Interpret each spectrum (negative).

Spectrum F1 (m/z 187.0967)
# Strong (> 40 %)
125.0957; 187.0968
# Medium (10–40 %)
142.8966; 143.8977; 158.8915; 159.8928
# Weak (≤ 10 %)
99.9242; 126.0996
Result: Reads as inorganic or metal-containing ion. This scan alone may not settle the call. RT = 16.9 min Energy setting: 21.5.

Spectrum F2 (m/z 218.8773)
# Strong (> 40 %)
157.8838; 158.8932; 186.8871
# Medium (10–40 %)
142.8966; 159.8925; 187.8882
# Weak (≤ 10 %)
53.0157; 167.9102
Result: Reads as inorganic or metal-containing ion. RT = 16.9 min Energy setting: 21.5.

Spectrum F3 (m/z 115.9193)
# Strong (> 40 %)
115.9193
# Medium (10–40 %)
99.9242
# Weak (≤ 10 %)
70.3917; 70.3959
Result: Reads as inorganic or metal-containing ion. This scan alone may not settle the call. RT = 16.9 min Energy setting: 21.5.

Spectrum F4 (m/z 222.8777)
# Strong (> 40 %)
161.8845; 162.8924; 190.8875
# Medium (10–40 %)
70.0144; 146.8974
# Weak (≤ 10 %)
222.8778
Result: Reads as inorganic or metal-containing ion. RT = 16.9 min Energy setting: 21.5.

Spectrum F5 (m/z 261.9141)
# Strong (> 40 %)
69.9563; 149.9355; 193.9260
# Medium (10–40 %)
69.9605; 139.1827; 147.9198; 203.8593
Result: Reads as inorganic or metal-containing ion. RT = 16.9 min Energy setting: 21.5.

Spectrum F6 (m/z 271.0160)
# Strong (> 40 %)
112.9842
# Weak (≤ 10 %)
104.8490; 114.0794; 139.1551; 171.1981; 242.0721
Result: Reads as inorganic or metal-containing ion. This scan alone may not settle the call. RT = 16.9 min Energy setting: 21.5.

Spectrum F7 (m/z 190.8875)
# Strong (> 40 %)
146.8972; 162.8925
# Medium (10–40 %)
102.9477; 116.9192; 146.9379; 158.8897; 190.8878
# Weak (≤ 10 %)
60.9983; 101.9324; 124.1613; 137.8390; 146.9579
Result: Reads as inorganic or metal-containing ion. The spectrum may be mixed. RT = 16.9 min Energy setting: 21.5.

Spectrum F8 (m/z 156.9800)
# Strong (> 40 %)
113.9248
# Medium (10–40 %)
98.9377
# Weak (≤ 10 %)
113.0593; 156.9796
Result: Reads as inorganic or metal-containing ion. RT = 16.9 min Energy setting: 21.5.

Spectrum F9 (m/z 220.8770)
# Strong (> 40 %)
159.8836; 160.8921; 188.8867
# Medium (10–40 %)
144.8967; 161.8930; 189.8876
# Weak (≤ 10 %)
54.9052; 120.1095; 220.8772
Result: Reads as inorganic or metal-containing ion. RT = 16.9 min Energy setting: 21.5.

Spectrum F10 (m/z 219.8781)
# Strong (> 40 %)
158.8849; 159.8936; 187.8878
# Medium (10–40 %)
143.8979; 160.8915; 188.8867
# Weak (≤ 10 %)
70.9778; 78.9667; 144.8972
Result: Reads as inorganic or metal-containing ion. RT = 16.9 min Energy setting: 21.5.

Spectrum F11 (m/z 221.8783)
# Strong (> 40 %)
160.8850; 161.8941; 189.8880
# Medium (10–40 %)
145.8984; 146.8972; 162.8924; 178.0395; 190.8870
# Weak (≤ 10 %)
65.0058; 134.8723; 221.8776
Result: Reads as inorganic or metal-containing ion. RT = 16.9 min Energy setting: 21.5.

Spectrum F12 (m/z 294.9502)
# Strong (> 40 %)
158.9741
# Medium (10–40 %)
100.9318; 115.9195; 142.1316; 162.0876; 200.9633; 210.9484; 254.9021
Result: Reads as inorganic or metal-containing ion. RT = 16.9 min Energy setting: 21.5.

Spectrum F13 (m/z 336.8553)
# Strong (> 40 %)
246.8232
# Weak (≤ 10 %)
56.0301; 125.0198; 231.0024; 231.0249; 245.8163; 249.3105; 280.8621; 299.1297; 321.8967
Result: Reads as inorganic or metal-containing ion. This scan alone may not settle the call. RT = 16.9 min Energy setting: 21.5.

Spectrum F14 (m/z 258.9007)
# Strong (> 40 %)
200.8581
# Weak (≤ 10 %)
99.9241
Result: Reads as inorganic or metal-containing ion. This scan alone may not settle the call. RT = 17.0 min Energy setting: 21.5.

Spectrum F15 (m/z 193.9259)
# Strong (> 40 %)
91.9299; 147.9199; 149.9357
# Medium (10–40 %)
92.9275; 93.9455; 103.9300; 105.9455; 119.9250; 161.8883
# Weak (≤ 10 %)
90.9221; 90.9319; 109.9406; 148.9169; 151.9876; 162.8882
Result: Reads as inorganic or metal-containing ion. RT = 17.0 min Energy setting: 21.5.

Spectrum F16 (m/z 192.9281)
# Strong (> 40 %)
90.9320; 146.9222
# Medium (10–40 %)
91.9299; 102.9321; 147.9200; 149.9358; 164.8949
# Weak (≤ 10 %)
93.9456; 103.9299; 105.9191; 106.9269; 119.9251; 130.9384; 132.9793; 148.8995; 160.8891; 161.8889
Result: Reads as inorganic or metal-containing ion. RT = 17.0 min Energy setting: 21.5.

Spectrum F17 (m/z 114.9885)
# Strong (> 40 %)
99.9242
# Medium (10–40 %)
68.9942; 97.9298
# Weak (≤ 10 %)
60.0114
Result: Reads as inorganic or metal-containing ion. This scan alone may not settle the call. The spectrum may be mixed. RT = 17.0 min Energy setting: 21.5.

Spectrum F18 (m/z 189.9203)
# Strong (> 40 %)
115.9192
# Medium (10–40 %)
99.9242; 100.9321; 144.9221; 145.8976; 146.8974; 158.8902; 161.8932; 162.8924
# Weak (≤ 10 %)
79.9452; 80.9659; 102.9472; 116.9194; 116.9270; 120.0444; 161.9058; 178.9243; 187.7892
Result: Reads as inorganic or metal-containing ion. RT = 17.0 min Energy setting: 21.5.

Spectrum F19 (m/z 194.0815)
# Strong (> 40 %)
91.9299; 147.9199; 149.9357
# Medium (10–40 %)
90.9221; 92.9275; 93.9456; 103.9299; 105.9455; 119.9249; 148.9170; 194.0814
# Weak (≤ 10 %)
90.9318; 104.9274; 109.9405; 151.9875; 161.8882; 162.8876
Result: Reads as inorganic or metal-containing ion. The spectrum may be mixed. RT = 17.0 min Energy setting: 21.5.

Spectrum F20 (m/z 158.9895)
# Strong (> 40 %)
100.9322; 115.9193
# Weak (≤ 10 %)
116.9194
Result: Reads as inorganic or metal-containing ion. The spectrum may be mixed. RT = 17.0 min Energy setting: 21.5.

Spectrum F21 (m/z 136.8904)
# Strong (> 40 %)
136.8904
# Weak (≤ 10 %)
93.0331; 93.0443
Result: Reads as inorganic or metal-containing ion. This scan alone may not settle the call. RT = 17.0 min Energy setting: 21.5.

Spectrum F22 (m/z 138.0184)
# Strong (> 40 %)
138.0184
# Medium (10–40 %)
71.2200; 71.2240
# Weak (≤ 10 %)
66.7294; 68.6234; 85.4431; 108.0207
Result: Reads as inorganic or metal-containing ion. This scan alone may not settle the call. RT = 17.1 min Energy setting: 21.5.

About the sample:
Organism: Solanum lycopersicum
Instrument: Thermo Q Exactive Plus Orbitrap
This injection: material: roots; strain: Moneymaker; extract: isopropanol/chloroform/methanol lipid extraction; treatment: hypoxia (48 h waterlogging); method: C30 reversed phase, negative mode; chromatography: Reversed phase; Thermo Accucore C30 (150 x 2.1mm,2.6um)
Data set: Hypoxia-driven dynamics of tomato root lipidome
